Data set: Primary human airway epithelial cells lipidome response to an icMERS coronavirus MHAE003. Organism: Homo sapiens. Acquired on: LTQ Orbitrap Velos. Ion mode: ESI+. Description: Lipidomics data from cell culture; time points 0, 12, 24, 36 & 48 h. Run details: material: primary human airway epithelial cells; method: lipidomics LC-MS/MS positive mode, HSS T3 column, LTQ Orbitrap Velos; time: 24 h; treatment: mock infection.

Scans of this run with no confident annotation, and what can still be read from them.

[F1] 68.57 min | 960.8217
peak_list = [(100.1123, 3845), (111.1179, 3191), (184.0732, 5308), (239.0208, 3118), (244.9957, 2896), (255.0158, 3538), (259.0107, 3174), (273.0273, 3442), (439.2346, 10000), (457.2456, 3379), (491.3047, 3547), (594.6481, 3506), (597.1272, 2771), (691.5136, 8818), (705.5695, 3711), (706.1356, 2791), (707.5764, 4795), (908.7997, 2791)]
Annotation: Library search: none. No formula scored well. Small ions: 111.1179 C8H15+, 100.1123 C6H14N+.

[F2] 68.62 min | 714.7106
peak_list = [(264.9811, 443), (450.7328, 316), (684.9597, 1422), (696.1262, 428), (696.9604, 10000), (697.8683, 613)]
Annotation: Composition C48H92NO2+; not identified further. This scan alone may not settle the call. Much of the strong signal is not assigned to this ion.

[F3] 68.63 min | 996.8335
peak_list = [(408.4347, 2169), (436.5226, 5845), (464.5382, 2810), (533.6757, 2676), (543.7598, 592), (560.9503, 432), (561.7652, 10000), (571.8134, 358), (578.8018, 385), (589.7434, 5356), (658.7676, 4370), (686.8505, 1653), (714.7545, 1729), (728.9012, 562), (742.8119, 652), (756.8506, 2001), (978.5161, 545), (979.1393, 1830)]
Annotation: Best ion formula, uncertain: C59H115NO8P+. This scan alone may not settle the call.

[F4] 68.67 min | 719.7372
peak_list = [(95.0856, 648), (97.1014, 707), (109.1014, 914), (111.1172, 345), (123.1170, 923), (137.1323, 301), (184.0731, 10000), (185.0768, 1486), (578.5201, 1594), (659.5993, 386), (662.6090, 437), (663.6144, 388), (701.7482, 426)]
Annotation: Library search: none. No formula scored well. Small ions: 123.1170 C9H15+, 109.1014 C8H13+, 97.1014 C7H13+, 95.0856 C7H11+.

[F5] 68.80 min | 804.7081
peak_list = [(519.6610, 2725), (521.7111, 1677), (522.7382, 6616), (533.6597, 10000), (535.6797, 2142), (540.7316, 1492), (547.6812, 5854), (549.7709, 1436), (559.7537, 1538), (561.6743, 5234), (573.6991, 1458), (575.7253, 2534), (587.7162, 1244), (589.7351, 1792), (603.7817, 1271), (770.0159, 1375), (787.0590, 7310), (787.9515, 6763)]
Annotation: Composition C50H94NO6+; not identified further. This scan alone may not settle the call.

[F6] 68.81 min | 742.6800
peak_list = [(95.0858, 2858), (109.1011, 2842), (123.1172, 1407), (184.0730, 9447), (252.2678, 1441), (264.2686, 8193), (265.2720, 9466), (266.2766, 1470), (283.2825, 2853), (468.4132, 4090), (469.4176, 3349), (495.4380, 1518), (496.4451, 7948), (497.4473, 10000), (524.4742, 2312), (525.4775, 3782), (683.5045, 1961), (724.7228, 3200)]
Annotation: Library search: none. No formula scored well. Small ions: 123.1172 C9H15+, 109.1011 C8H13+, 95.0858 C7H11+.

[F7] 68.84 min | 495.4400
peak_list = [(95.0856, 9828, "C7H11+"), (97.1013, 2684, "C7H13+"), (109.1012, 7073, "C8H13+"), (111.1169, 1569, "C8H15+"), (123.1169, 3498, "C9H15+"), (137.1323, 1575, "C10H17+"), (151.1483, 386), (165.1636, 339), (183.1742, 1546, "C12H23O+"), (193.1945, 388), (211.2055, 3052, "C14H27O+"), (239.2376, 709, "C16H31O+"), (383.1402, 382), (439.2032, 782), (495.4402, 10000, "C31H59O4+ (precursor)")]
Annotation: Best ion formula, uncertain: C31H59O4+.

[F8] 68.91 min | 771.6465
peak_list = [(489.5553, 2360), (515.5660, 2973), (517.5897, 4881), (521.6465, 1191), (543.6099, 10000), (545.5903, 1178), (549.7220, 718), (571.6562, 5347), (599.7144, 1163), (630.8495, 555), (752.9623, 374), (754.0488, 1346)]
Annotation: Composition C47H88NaO6+; not identified further. This scan alone may not settle the call.

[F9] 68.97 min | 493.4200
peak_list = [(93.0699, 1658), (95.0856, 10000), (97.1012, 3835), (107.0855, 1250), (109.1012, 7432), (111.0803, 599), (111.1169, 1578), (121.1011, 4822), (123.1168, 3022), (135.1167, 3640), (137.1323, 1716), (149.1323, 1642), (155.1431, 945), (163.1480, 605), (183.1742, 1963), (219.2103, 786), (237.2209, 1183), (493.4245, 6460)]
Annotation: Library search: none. No formula scored well. Small ions: 163.1480 C12H19+, 149.1323 C11H17+, 137.1323 C10H17+, 135.1167 C10H15+, 123.1168 C9H15+, 121.1011 C9H13+, 111.1169 C8H15+, 109.1012 C8H13+, 107.0855 C8H11+, 97.1012 C7H13+, 95.0856 C7H11+, 93.0699 C7H9+.

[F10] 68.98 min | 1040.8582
peak_list = [(95.0856, 890, "C7H11+"), (97.1012, 426, "C7H13+"), (109.1012, 547, "C8H13+"), (121.1012, 309), (135.1168, 359), (154.0263, 1836, "C7H6O4+•"), (184.0730, 450), (239.2370, 416, "C16H31O+"), (265.2522, 690, "C18H33O+"), (338.3414, 561, "C22H44NO+"), (366.3728, 2549, "C24H48NO+"), (464.3492, 551), (577.5187, 10000, "C37H69O4+"), (605.5494, 1871, "C39H73O4+")]
Annotation: Best ion formula, uncertain: C68H114NO6+. This scan alone may not settle the call. Confidence 0.58.

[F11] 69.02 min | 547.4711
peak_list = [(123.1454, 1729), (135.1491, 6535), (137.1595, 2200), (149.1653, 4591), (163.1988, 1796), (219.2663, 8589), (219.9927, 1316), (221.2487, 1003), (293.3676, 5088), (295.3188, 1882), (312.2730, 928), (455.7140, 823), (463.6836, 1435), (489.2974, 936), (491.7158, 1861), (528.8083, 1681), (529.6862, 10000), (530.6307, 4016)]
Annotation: Composition C35H63O4+; not identified further. This scan alone may not settle the call.

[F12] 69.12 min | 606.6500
peak_list = [(97.1014, 124, "C7H13+"), (284.2950, 2908, "C18H38NO+"), (300.3262, 681, "C19H42NO+"), (312.3264, 179, "C20H42NO+"), (340.3577, 2983, "C22H46NO+"), (356.3889, 539, "C23H50NO+"), (606.6544, 10000, "C41H84NO+ (precursor)")]
Annotation: Best ion formula, uncertain: C41H84NO+. Confidence 0.67.
Ranked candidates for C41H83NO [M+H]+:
  CCCCCCCCCCCCCCCCCCCCCC(=O)NCCCCCCCCCCCCCCCCCCC (in silico) (0.07)
  CCCCCCCCCCCCCCCCCCCCCCCNC(=O)CCCCCCCCCCCCCCCCC (in silico) (0.05)
  other (0.88)

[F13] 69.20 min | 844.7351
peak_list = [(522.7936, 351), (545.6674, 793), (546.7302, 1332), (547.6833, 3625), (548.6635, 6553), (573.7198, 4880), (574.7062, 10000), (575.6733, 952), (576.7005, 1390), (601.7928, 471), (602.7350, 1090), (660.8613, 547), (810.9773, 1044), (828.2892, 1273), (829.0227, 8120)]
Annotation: Best ion formula, uncertain: C53H98NO6+. This scan alone may not settle the call.

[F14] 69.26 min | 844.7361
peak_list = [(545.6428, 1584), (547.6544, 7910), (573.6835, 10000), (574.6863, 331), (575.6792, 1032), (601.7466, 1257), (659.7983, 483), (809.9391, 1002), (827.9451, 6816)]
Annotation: Composition C53H98NO6+; not identified further. This scan alone may not settle the call. Much of the strong signal is not assigned to this ion.

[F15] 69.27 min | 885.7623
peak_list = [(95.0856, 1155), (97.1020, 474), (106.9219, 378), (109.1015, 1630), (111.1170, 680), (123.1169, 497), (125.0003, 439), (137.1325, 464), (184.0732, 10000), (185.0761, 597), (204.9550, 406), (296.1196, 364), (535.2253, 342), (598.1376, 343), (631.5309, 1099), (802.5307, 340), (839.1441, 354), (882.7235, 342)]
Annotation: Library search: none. No formula scored well. Small ions: 111.1170 C8H15+, 109.1015 C8H13+, 95.0856 C7H11+.

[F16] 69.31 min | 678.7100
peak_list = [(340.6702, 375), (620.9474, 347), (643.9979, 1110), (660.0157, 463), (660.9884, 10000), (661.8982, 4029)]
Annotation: Best ion formula, uncertain: C45H92NO2+. This scan alone may not settle the call.

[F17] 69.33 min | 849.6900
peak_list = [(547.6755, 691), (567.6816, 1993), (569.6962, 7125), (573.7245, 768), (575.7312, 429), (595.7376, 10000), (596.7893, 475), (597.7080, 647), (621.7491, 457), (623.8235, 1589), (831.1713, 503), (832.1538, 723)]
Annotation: Best ion formula, uncertain: C53H94NaO6+. This scan alone may not settle the call.

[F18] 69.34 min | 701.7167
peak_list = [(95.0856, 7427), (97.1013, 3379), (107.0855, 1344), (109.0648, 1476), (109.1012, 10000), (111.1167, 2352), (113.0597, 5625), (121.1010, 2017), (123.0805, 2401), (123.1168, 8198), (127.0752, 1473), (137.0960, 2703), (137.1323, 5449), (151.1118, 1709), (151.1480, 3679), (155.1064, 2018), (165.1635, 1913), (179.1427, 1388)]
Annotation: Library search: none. Candidate ion formulas, none certain: C48H93O2+ 0.75. Assuming C48H93O2+: assigned ions: 179.1427 C12H19O+, 165.1635 C12H21+, 155.1064 C9H15O2+, 151.1480 C11H19+, 151.1118 C10H15O+, 137.1323 C10H17+, 137.0960 C9H13O+, 127.0752 C7H11O2+, 123.1168 C9H15+, 123.0805 C8H11O+, 121.1010 C9H13+, 113.0597 C6H9O2+, 111.1167 C8H15+, 109.1012 C8H13+, 109.0648 C7H9O+, 107.0855 C8H11+, 97.1013 C7H13+, 95.0856 C7H11+.

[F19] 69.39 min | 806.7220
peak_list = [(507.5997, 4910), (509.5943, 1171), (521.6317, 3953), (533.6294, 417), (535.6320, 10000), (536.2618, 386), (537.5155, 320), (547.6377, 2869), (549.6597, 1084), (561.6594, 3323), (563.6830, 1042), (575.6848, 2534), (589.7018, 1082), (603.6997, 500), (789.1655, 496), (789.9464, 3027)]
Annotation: Composition C50H96NO6+; not identified further. This scan alone may not settle the call.

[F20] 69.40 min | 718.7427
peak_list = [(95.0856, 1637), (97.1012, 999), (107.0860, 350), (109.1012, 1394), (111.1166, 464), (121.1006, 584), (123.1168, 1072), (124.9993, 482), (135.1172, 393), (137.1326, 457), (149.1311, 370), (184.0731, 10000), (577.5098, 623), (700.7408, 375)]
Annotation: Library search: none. No formula scored well. Small ions: 123.1168 C9H15+, 109.1012 C8H13+, 97.1012 C7H13+, 95.0856 C7H11+.

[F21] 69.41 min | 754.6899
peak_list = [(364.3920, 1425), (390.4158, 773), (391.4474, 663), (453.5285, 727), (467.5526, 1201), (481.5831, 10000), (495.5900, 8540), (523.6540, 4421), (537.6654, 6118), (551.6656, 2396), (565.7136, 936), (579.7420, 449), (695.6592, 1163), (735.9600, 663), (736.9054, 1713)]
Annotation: Best ion formula, uncertain: C46H92NO6+.

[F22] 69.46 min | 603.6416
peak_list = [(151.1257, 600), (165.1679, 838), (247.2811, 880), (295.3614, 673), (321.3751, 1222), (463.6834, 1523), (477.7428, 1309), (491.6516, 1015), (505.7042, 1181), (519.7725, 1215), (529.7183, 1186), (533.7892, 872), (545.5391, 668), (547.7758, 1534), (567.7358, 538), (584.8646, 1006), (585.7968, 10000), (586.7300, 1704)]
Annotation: Best ion formula, uncertain: C42H83O+. This scan alone may not settle the call.

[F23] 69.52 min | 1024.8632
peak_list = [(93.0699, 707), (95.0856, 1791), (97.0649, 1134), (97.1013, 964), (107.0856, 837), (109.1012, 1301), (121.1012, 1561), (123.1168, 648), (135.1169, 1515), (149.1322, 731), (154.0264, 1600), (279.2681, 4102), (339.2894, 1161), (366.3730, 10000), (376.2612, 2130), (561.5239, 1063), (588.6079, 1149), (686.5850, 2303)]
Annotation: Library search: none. No formula scored well. Small ions: 149.1322 C11H17+, 135.1169 C10H15+, 123.1168 C9H15+, 121.1012 C9H13+, 109.1012 C8H13+, 107.0856 C8H11+, 97.1013 C7H13+, 95.0856 C7H11+, 93.0699 C7H9+.

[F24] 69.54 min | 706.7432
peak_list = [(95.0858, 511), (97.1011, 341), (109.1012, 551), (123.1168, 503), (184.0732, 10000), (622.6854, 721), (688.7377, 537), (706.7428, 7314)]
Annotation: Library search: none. No formula scored well. Small ions: 123.1168 C9H15+, 109.1012 C8H13+, 95.0858 C7H11+.

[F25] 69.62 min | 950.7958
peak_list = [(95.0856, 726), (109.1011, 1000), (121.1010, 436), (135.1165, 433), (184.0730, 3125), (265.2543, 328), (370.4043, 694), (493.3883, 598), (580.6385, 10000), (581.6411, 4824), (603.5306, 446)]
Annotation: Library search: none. No formula scored well. Small ions: 109.1011 C8H13+, 95.0856 C7H11+.
